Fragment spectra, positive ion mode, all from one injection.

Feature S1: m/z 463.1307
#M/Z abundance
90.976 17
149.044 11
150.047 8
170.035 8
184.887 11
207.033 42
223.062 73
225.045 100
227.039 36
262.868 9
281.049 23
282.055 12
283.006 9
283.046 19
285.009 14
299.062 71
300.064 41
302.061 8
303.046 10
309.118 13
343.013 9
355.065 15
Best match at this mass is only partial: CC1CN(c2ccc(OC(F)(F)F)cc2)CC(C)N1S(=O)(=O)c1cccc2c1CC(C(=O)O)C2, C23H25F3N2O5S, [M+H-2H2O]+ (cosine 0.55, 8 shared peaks). Observed at 6.8 min.

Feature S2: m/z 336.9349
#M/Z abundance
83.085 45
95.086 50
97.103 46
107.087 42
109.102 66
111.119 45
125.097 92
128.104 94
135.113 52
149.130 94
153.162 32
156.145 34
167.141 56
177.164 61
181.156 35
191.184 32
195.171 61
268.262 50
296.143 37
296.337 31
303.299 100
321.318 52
Low-mass fragments fit 135.113 C5H15N2O2+, 125.097 C8H13O+, 95.086 C7H11+, 83.085 C6H11+. Observed at 6.9 min.

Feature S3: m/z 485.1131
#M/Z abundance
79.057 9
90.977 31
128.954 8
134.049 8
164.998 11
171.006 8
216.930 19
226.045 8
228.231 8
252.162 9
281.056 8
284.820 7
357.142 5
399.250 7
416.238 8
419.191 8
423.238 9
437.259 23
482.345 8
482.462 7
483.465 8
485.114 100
Ion formula C23H21F3N2NaO3S+; adduct and structure open. This ion alone may not settle the call. Observed at 6.8 min.

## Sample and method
Species: Cutibacterium acnes
Mass spectrometer: maXis
Time: 72 h anaerobic incubation
Medium: fecal culture medium with bile salts
Method: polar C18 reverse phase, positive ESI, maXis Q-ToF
Strain: Propionibacterium acnes HL110PA1
Extract: methanol
Material: bacterial culture
Study: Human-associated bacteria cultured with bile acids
